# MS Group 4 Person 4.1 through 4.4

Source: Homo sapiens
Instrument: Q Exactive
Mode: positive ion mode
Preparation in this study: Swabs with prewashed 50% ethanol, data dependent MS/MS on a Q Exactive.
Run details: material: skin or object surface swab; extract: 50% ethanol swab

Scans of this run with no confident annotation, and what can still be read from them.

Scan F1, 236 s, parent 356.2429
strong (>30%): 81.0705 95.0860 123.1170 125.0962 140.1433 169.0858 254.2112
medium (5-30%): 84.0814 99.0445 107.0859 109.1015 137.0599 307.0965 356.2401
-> Best ion formula, uncertain: C19H34NO5+. Confidence 0.83.
Peaks:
- 81.0705 C6H9+
- 84.0814 C5H10N+
- 95.0860 C7H11+
- 99.0445 C5H7O2+
- 107.0859 C8H11+
- 109.1015 C8H13+
- 123.1170 C9H15+
- 125.0962 C8H13O+
- 137.0599 C8H9O2+
- 140.1433 C9H18N+
- 169.0858 C9H13O3+ loss of C10H21NO2
- 254.2112 C15H28NO2+ loss of C4H6O3
- 356.2401 C19H34NO5+ (precursor)

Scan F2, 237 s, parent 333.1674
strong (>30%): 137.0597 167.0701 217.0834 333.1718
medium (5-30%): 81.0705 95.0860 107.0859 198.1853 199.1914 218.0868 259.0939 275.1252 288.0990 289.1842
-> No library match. Formula: undetermined. By mass alone: 107.0859 C8H11+, 95.0860 C7H11+, 81.0705 C6H9+.

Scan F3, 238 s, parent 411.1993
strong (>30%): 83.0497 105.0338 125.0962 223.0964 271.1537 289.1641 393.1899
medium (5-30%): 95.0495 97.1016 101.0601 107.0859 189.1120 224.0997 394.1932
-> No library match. Formula: undetermined. Mass differences fit H2O to 393.1899. By mass alone: 125.0962 C8H13O+, 107.0859 C8H11+, 101.0601 C5H9O2+, 97.1016 C7H13+, 95.0495 C6H7O+, 83.0497 C5H7O+.
